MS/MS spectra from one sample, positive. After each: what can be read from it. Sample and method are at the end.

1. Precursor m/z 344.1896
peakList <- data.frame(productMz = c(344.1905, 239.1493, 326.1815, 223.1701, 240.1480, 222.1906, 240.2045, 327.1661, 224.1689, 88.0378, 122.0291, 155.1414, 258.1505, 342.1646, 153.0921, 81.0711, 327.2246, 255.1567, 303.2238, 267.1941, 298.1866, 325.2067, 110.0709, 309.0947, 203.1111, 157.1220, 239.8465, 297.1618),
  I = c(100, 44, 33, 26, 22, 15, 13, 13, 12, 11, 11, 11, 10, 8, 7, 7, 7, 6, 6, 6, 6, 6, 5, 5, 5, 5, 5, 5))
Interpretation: C17H30NO4S+; most likely C17H29NO4S as [M+H]+. No structure assigned. This scan alone may not settle the call. (p = 0.76). Retention 330 s.
Annotated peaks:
  81.0711 C6H9+
  88.0378 C3H6NO2+
  153.0921 C9H13O2+ (C8H17NO2S lost)
  155.1414 C10H19O+ (C7H11NO3S lost)
  157.1220 C9H17O2+ (C8H13NO2S lost)
  203.1111 C10H19O2S+ (C7H11NO2 lost)
  223.1701 C14H23O2+ (C3H7NO2S lost)
  255.1567 C14H23O4+ (C3H7NS lost)
  267.1941 C16H27O3+ (CH3NOS lost)
  298.1866 C16H28NO2S+ (CH2O2 lost)
  326.1815 C17H28NO3S+ (H2O lost)
  344.1905 precursor

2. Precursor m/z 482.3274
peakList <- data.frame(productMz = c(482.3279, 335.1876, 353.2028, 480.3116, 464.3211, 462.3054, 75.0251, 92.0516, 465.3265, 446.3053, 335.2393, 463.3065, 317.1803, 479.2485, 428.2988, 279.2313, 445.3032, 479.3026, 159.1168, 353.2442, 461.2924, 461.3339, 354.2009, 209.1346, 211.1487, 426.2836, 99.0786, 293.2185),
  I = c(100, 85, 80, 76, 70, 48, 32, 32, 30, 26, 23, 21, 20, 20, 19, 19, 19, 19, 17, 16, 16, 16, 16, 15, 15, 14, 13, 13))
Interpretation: Tentatively CSCCNC(=O)CCC(C)C1CCC2C3C(O)CC4CC(O)CCC4(C)C3CC(O)C12C or a related isomer (C27H47NO4S, [M+H]+). Class: Steroids and steroid derivatives. This scan alone may not settle the call. (p = 0.51). Retention 332 s.
Annotated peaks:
  75.0251 C3H7S+
  92.0516 C3H10NS+
  99.0786 C6H11O+
  159.1168 C12H15+
  211.1487 C16H19+
  279.2313 C18H31O2+
  317.1803 C16H29O4S+ (C11H19N lost)
  353.2442 C24H33O2+ (C3H15NO2S lost)
  428.2988 C27H42NOS+ (3 H2O lost)
  446.3053 C27H44NO2S+ (2 H2O lost)
  464.3211 C27H46NO3S+ (H2O lost)
  482.3279 precursor
Possible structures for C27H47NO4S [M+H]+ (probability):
  CSCCNC(=O)CCC(C)C1CCC2C3C(O)CC4CC(O)CCC4(C)C3CC(O)C12C (33%)
  CSCCNC(=O)CCC(C)C1CCC2C3C(O)C(O)C4CC(O)CCC4(C)C3CCC12C (10%)
  none of these (57%)

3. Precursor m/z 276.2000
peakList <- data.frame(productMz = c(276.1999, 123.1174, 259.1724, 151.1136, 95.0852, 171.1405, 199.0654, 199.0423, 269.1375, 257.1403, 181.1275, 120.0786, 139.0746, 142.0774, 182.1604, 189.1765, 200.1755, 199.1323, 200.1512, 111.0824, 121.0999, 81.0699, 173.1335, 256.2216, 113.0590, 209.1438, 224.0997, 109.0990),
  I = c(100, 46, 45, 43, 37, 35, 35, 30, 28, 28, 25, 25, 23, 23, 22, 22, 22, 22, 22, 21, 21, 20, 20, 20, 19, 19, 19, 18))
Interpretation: Tentative composition C14H30NO2S+. This scan alone may not settle the call. Retention 332 s.

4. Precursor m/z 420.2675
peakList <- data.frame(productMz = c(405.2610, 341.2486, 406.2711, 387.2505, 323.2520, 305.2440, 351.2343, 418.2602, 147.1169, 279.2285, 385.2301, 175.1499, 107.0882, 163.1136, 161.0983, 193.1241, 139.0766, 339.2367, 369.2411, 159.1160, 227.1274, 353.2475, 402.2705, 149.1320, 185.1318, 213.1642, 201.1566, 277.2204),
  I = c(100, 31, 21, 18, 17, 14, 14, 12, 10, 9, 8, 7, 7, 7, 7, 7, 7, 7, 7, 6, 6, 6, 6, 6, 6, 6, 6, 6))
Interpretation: Formula candidates: C23H38N3O2S+, score 0.10. Retention 332 s.

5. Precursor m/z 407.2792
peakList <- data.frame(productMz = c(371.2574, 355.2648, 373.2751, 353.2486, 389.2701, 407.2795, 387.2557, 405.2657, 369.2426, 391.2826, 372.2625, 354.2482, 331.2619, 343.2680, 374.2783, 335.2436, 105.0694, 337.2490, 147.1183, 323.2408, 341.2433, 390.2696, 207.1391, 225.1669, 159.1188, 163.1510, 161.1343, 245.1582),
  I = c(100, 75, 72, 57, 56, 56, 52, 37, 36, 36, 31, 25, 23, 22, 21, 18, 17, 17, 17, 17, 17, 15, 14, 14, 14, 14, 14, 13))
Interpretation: The ion is C24H39O5+. Retention 333 s.

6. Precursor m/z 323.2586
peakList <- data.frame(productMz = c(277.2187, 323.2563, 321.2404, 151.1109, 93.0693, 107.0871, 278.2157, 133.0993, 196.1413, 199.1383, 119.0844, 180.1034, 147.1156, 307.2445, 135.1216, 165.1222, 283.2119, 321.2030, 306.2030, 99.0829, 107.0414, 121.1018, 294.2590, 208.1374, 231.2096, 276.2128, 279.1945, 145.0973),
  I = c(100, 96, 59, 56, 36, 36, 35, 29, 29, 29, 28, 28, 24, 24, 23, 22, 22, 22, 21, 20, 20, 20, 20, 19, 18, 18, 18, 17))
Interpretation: Tentative composition C20H35O3+. Retention 333 s.

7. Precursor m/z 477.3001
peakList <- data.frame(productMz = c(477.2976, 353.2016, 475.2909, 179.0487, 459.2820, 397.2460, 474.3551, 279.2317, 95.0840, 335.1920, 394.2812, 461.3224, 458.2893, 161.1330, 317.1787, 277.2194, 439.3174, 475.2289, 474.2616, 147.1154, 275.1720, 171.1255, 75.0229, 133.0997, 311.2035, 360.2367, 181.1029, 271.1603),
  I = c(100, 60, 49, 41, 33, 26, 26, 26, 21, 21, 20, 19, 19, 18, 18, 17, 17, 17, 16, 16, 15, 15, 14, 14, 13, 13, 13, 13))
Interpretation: The ion is C29H42NaO4+. This ion alone may not settle the call. Retention 333 s.

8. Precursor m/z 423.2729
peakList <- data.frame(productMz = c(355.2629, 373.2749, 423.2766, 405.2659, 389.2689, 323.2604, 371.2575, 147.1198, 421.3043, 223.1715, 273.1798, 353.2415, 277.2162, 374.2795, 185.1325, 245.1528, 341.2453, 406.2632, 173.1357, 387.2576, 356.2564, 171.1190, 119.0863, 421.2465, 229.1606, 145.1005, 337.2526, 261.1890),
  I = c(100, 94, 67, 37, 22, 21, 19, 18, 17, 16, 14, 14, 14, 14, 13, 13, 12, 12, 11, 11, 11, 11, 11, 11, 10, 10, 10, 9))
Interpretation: The ion is C24H39O6+. This scan alone may not settle the call. Retention 335 s.

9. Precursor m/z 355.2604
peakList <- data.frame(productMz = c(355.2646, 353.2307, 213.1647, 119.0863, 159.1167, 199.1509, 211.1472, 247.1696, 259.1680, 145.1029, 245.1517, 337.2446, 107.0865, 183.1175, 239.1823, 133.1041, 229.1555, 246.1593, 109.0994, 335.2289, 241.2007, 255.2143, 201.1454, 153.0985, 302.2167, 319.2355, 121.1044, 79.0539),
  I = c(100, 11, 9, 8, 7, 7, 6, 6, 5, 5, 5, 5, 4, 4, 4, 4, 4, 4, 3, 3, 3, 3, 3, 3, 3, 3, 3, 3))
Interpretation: The ion is C24H35O2+. This scan alone may not settle the call. Retention 335 s.

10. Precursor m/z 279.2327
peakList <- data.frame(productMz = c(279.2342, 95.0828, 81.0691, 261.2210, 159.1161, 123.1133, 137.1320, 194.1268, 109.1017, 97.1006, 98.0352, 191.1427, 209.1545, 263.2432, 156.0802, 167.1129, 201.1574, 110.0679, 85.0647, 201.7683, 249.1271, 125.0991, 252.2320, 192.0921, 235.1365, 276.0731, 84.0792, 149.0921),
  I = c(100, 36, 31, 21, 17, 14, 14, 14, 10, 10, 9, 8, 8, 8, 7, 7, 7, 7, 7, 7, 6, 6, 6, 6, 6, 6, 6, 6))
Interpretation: Precursor loses H2O to 261.2210. Fragments with one fitting formula: 109.1017 C8H13+, 97.1006 C7H13+. Retention 340 s.

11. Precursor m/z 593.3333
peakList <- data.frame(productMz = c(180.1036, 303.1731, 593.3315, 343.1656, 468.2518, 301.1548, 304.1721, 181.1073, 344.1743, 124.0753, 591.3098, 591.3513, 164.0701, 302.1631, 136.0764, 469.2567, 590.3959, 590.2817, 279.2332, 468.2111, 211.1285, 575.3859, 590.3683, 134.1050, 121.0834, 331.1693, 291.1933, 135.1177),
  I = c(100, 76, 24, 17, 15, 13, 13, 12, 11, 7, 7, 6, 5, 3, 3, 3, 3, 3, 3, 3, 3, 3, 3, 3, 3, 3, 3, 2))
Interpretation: [M+H]+ of C33H44N4O6; best candidate, uncertain: Urobilinogen, CCC1=C(C)C(Cc2[nH]c(Cc3[nH]c(CC4NC(=O)C(C)=C4CC)c(C)c3CCC(=O)O)c(CCC(=O)O)c2C)NC1=O. (p = 0.67). Retention 343 s.
Annotated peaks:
  124.0753 C7H10NO+
  164.0701 C9H10NO2+
  180.1036 C10H14NO2+
  301.1548 C17H21N2O3+
  344.1743 C22H22N3O+
  593.3315 precursor
Possible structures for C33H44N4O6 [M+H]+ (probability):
  Urobilinogen, CCC1=C(C)C(Cc2[nH]c(Cc3[nH]c(CC4NC(=O)C(C)=C4CC)c(C)c3CCC(=O)O)c(CCC(=O)O)c2C)NC1=O (67%)
  CCC1=C(C)C(Cc2[nH]c(Cc3[nH]c(CC4NC(=O)C(CC)=C4C)c(C)c3CCC(=O)O)c(CCC(=O)O)c2C)NC1=O (6%)
  none of these (27%)

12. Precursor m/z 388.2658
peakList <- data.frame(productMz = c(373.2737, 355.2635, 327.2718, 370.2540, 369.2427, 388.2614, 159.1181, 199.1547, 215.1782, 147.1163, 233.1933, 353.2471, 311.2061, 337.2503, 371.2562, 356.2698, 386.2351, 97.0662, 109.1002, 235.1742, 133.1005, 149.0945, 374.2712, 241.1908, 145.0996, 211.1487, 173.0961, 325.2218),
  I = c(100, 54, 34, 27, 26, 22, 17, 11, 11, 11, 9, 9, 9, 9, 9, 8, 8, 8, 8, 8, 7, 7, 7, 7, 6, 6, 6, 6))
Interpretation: Precursor loses H2O to 370.2540. Fragments with one fitting formula: 97.0662 C6H9O+. Retention 346 s.

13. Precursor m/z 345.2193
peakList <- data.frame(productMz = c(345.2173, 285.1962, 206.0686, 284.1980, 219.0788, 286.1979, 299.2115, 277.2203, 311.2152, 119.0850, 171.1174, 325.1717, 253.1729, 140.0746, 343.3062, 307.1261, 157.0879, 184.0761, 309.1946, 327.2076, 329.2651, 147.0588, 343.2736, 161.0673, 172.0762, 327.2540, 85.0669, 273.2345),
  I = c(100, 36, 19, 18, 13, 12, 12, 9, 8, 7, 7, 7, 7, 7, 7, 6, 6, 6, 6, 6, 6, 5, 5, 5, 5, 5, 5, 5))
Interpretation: C20H29N2O3+; most likely C20H28N2O3 as [M+H]+. No structure assigned. This scan alone may not settle the call. (p = 0.79). Retention 349 s.
Annotated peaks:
  119.0850 C9H11+
  171.1174 C13H15+ (C7H14N2O3 lost)
  172.0762 C11H10NO+ (C9H19NO2 lost)
  184.0761 C12H10NO+ (C8H19NO2 lost)
  273.2345 C18H29N2+ (C2O3 lost)
  284.1980 C19H26NO+ (CH3NO2 lost)
  285.1962 C18H25N2O+ (C2H4O2 lost)
  299.2115 C19H27N2O+ (CH2O2 lost)
  309.1946 C20H25N2O+ (2 H2O lost)
  327.2076 C20H27N2O2+ (H2O lost)
  345.2173 precursor

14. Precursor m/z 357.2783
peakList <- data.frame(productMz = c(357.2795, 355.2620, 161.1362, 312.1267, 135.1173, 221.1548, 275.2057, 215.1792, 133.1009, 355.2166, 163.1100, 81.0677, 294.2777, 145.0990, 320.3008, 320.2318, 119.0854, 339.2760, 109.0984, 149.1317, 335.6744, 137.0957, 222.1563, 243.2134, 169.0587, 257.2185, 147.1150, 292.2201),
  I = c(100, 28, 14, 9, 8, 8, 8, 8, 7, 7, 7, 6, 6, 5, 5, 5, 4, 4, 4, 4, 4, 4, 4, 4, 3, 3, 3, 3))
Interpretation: Tentative composition C24H37O2+. Retention 349 s.

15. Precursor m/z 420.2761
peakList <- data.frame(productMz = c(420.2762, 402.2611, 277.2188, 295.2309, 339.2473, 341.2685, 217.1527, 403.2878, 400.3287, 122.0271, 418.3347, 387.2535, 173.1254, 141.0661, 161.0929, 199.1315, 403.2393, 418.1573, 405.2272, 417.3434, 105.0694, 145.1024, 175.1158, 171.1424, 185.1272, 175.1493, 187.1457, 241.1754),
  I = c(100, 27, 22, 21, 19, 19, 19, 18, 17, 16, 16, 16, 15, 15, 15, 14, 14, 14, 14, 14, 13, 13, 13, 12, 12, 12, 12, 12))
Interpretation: Tentative composition C24H38NO5+. This scan alone may not settle the call. Retention 351 s.

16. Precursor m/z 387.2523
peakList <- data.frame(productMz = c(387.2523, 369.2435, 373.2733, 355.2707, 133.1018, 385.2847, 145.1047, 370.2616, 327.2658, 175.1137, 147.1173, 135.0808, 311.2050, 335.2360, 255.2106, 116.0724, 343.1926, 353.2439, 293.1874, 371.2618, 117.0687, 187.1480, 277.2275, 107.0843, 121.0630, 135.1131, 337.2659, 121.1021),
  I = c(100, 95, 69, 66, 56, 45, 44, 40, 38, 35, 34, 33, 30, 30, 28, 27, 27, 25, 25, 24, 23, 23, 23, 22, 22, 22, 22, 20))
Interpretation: [M+H]+ of C24H34O4; best candidate, uncertain: Bufalin, CC12CCC(O)CC1CCC1C2CCC2(C)C(c3ccc(=O)oc3)CCC12O. Retention 352 s.

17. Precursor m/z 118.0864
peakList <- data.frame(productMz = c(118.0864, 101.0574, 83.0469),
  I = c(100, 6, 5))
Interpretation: The ion is C5H12NO2+. This scan alone may not settle the call. Retention 352 s.

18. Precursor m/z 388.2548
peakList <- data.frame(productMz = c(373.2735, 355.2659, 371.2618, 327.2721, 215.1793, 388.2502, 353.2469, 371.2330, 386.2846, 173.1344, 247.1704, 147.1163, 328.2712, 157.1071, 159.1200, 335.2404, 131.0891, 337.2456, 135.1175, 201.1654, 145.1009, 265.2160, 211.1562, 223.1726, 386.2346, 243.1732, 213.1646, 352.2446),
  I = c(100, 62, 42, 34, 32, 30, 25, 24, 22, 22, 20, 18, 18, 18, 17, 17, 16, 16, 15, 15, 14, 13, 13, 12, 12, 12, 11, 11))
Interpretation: Tentative composition C24H35O4+. The selected precursor is its M+1 isotope peak. Retention 353 s.

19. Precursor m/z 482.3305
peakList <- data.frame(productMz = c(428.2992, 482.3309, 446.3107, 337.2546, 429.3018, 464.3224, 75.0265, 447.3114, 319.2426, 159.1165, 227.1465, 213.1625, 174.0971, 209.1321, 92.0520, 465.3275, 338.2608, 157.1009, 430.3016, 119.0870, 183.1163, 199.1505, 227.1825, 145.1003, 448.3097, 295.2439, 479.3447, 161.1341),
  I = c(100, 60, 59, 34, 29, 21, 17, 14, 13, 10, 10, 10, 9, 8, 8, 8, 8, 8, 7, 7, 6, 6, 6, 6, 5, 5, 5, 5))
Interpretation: Tentatively CSCCNC(=O)CCC(C)C1CCC2C3C(O)CC4CC(O)CCC4(C)C3CC(O)C12C or a related isomer (C27H47NO4S, [M+H]+). Class: Steroids and steroid derivatives. (p = 0.52). Retention 353 s.
Annotated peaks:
  75.0265 C3H7S+
  92.0520 C3H10NS+
  119.0870 C9H11+
  145.1003 C11H13+
  157.1009 C12H13+
  159.1165 C12H15+
  183.1163 C14H15+
  199.1505 C12H23S+
  209.1321 C16H17+
  213.1625 C16H21+
  227.1465 C13H23OS+
  227.1825 C14H27S+
  295.2439 C19H35S+ (C8H13NO4 lost)
  428.2992 C27H42NOS+ (3 H2O lost)
  446.3107 C27H44NO2S+ (2 H2O lost)
  464.3224 C27H46NO3S+ (H2O lost)
  482.3309 precursor
Possible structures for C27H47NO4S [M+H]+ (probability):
  CSCCNC(=O)CCC(C)C1CCC2C3C(O)CC4CC(O)CCC4(C)C3CC(O)C12C (41%)
  CSCCNC(=O)CCC(C)C1CCC2C3C(O)C(O)C4CC(O)CCC4(C)C3CCC12C (12%)
  none of these (47%)

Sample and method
Source: Mus musculus
Acquired on: maXis
Method: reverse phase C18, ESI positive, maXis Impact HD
Strain: C57Bl/6
Antibiotics: none
Material: feces
Time: 6 months
Health: NASH, obesity, CD8KO
Extract: ethanol-water (9:1)
Treatment: high-fat diet
Genotype: Cd8a knockout
Data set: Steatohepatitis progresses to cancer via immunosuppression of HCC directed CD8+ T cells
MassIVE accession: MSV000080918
